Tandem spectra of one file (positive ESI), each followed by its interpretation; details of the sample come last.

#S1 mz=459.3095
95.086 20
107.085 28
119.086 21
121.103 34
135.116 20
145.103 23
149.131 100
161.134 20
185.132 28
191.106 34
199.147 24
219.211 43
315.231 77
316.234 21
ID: Ion formula probably C28H43O5+. This scan alone may not settle the call. (p = 0.74). Observed at 439 s.
Peak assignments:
95.086 = C7H11+
107.085 = C8H11+
119.086 = C9H11+
149.131 = C11H17+
185.132 = C14H17+
191.106 = C12H15O2+
219.211 = C16H27+
315.231 = C21H31O2+ loss of C7H12O3

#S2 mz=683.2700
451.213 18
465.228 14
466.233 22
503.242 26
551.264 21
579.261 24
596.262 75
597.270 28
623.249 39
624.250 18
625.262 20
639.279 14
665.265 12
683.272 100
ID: Losses from the precursor: CO2 to 639.279, C2H4O2 to 623.249, C3H2O3 to 597.270. Observed at 443 s.

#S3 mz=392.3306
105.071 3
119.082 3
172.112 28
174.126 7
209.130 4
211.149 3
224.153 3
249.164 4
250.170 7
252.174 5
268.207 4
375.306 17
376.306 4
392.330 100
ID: Ion formula probably C28H42N+. This ion alone may not settle the call. (p = 0.72). Observed at 443 s.
Peak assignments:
172.112 = C12H14N+
249.164 = C19H21+ loss of C9H21N
252.174 = C18H22N+ loss of C10H20
268.207 = C19H26N+ loss of C9H16
375.306 = C28H39+ loss of NH3
392.330 = precursor

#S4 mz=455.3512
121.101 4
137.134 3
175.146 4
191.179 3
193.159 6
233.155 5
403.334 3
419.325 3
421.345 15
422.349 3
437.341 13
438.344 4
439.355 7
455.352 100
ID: Composition C30H47O3+; not identified further. This scan alone may not settle the call. Observed at 443 s.

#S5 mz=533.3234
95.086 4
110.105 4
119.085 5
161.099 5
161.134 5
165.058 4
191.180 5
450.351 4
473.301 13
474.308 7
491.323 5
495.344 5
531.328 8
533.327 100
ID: Losses from the precursor: C2H4O2 to 473.301. Low-mass fragments fit 119.085 C9H11+, 95.086 C7H11+. Observed at 444 s.

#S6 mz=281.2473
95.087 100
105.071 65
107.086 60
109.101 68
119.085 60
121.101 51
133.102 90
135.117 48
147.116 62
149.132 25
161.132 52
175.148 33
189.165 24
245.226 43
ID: Composition C18H33O2+; not identified further. This scan alone may not settle the call. (p = 0.97). Observed at 444 s.
Peak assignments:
105.071 = C8H9+ loss of C10H24O2
107.086 = C8H11+ loss of C10H22O2
109.101 = C8H13+ loss of C10H20O2
119.085 = C9H11+ loss of C9H22O2
121.101 = C9H13+ loss of C9H20O2
133.102 = C10H13+ loss of C8H20O2
135.117 = C10H15+ loss of C8H18O2
147.116 = C11H15+ loss of C7H18O2
149.132 = C11H17+ loss of C7H16O2
245.226 = C18H29+ loss of 2 H2O

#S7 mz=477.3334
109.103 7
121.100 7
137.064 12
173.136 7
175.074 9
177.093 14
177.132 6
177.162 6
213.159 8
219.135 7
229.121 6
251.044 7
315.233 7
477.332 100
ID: Ion formula probably C30H46NaO3+. This scan alone may not settle the call. Observed at 445 s.

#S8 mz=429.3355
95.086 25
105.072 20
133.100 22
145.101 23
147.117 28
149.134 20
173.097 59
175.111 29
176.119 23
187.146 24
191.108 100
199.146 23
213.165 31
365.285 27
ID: Composition C28H45O3+; not identified further. This scan alone may not settle the call. Observed at 447 s.

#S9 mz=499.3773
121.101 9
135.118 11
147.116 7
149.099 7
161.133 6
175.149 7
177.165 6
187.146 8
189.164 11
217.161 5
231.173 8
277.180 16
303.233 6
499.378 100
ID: Ion formula probably C32H51O4+. Observed at 448 s.

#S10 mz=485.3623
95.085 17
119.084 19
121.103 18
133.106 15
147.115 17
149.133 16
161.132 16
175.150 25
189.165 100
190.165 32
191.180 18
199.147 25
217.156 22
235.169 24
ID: Composition C31H49O4+; not identified further. Observed at 457 s.

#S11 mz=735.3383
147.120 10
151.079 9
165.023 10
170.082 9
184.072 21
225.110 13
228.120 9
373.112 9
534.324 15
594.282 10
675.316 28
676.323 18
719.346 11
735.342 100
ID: Losses from the precursor: C2H4O2 to 675.316. Low-mass fragments fit 170.082 C8H12NO3+. Observed at 460 s.

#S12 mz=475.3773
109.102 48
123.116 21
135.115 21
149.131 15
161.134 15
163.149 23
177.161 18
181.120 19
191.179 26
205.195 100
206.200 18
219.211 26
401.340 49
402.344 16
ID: Composition C30H51O4+; not identified further. This scan alone may not settle the call. (p = 0.90). Observed at 461 s.
Peak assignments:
109.102 = C8H13+
123.116 = C9H15+
191.179 = C14H23+
205.195 = C15H25+
219.211 = C16H27+
401.340 = C27H45O2+ loss of C3H6O2

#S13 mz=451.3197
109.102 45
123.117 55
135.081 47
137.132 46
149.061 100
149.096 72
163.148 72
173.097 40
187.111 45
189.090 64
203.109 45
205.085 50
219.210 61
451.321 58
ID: Ion formula probably C30H43O3+. (p = 0.74). Observed at 463 s.
Peak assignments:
109.102 = C8H13+
123.117 = C9H15+
135.081 = C9H11O+
137.132 = C10H17+
149.096 = C10H13O+
163.148 = C12H19+
173.097 = C12H13O+
187.111 = C13H15O+
205.085 = C12H13O3+
219.210 = C16H27+
451.321 = precursor

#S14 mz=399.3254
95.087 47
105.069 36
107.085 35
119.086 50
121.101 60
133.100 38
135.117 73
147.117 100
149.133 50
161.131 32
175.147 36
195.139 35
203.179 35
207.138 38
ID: Ion formula probably C27H43O2+. (p = 0.82). Observed at 466 s.
Peak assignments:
105.069 = C8H9+
107.085 = C8H11+
119.086 = C9H11+
121.101 = C9H13+
133.100 = C10H13+
135.117 = C10H15+
147.117 = C11H15+
149.133 = C11H17+
175.147 = C13H19+
203.179 = C15H23+ loss of C12H20O2
207.138 = C13H19O2+ loss of C14H24

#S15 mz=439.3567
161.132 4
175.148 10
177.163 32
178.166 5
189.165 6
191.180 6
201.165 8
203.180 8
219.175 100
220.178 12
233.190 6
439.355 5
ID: Likely formula C30H46O2 ([M+H]+, ion C30H47O2+). (p = 0.75). Observed at 473 s.
Peak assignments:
161.132 = C12H17+
175.148 = C13H19+
177.163 = C13H21+
191.180 = C14H23+
203.180 = C15H23+
219.175 = C15H23O+
233.190 = C16H25O+
439.355 = precursor

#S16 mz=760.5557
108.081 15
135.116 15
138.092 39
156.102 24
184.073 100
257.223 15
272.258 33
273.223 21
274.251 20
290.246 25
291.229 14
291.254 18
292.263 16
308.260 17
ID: Low-mass fragments fit 138.092 C8H12NO+, 135.116 C10H15+, 108.081 C7H10N+. Observed at 475 s.

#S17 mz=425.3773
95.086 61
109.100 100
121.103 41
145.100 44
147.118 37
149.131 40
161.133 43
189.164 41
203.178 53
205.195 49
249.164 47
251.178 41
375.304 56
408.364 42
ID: Composition C30H49O+; not identified further. Observed at 476 s.

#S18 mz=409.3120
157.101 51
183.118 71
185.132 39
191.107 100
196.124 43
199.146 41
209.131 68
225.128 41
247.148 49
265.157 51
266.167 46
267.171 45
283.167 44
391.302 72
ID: Ion formula probably C28H41O2+. This scan alone may not settle the call. Observed at 478 s.

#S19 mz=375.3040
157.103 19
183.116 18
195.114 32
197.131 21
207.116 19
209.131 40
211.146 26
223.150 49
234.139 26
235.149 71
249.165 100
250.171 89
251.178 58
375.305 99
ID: Ion formula probably C28H39+. This ion alone may not settle the call. Observed at 478 s.

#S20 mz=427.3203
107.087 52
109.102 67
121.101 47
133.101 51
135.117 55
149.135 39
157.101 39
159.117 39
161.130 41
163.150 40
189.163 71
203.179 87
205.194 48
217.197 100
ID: Composition C28H43O3+; not identified further. This scan alone may not settle the call. (p = 0.97). Observed at 479 s.
Peak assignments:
109.102 = C8H13+
121.101 = C9H13+
133.101 = C10H13+
135.117 = C10H15+
157.101 = C12H13+
159.117 = C12H15+
189.163 = C14H21+
203.179 = C15H23+
205.194 = C15H25+

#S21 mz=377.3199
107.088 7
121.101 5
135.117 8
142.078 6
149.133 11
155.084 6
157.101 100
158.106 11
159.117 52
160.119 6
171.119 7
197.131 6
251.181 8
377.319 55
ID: Ion formula probably C28H41+. This scan alone may not settle the call. (p = 0.73). Observed at 483 s.
Peak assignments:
121.101 = C9H13+
135.117 = C10H15+
149.133 = C11H17+
157.101 = C12H13+
159.117 = C12H15+
377.319 = precursor

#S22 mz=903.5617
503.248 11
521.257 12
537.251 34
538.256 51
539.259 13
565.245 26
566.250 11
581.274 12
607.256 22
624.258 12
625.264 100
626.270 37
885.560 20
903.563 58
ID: Likely formula C55H74N4O7 ([M+H]+, ion C55H75N4O7+). This scan alone may not settle the call. (p = 0.74). Observed at 485 s.
Peak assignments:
503.248 = C25H35N4O7+
521.257 = C34H35NO4+•
537.251 = C32H33N4O4+
565.245 = C33H33N4O5+
581.274 = C34H37N4O5+
607.256 = C35H35N4O6+
624.258 = C35H36N4O7+•
625.264 = C35H37N4O7+
903.563 = precursor

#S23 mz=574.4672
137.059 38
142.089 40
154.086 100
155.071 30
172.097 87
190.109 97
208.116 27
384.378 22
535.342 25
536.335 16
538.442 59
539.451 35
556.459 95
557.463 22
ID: Low-mass fragments fit 172.097 C8H14NO3+, 155.071 C8H11O3+, 154.086 C8H12NO2+. Observed at 486 s.

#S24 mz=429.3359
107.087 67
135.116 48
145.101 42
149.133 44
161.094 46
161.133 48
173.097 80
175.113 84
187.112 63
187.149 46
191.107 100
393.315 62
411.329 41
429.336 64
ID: Composition C28H45O3+; not identified further. This scan alone may not settle the call. Observed at 488 s.

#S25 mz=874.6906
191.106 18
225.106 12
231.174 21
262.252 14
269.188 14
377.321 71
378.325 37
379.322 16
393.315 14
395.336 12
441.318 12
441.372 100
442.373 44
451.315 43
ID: Ion formula probably C56H92NO6+. (p = 0.81). Observed at 488 s.
Peak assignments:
191.106 = C12H15O2+
231.174 = C16H23O+
262.252 = C18H32N+
269.188 = C19H25O+
377.321 = C28H41+
379.322 = C24H43O3+
393.315 = C28H41O+
441.372 = C30H49O2+

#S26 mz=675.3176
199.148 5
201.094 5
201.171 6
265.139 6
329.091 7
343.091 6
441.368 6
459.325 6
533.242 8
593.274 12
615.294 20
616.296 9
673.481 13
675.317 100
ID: Ion formula probably C40H43N4O6+. This scan alone may not settle the call. (p = 0.78). Observed at 489 s.
Peak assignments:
199.148 = C15H19+
201.171 = C9H21N4O+
265.139 = C10H21N2O6+
329.091 = C20H13N2O3+
343.091 = C17H15N2O6+
533.242 = C34H33N2O4+ loss of C6H10N2O2
593.274 = C35H37N4O5+ loss of C5H6O
615.294 = C38H39N4O4+ loss of C2H4O2
675.317 = precursor

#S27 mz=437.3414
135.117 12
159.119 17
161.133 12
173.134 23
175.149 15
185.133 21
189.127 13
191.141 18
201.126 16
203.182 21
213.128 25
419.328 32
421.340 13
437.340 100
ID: Composition C30H45O2+; not identified further. Observed at 495 s.

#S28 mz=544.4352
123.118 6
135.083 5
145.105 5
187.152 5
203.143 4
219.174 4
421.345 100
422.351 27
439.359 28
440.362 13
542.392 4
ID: Likely formula C34H54O4 ([M+NH4]+, ion C34H58NO4+). Some main peaks are unassigned, so the spectrum may be mixed. Observed at 498 s.

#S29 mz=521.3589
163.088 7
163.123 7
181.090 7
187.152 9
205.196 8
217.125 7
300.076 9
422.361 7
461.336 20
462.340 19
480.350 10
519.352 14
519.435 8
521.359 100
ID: Ion formula probably C32H50NaO4+. Observed at 498 s.

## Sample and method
Species: Atta texana
Mass spectrometer: maXis
Material: fungus garden
Extract: dichloromethane-methanol (2:1)
Setting: fungus garden layer B
Method: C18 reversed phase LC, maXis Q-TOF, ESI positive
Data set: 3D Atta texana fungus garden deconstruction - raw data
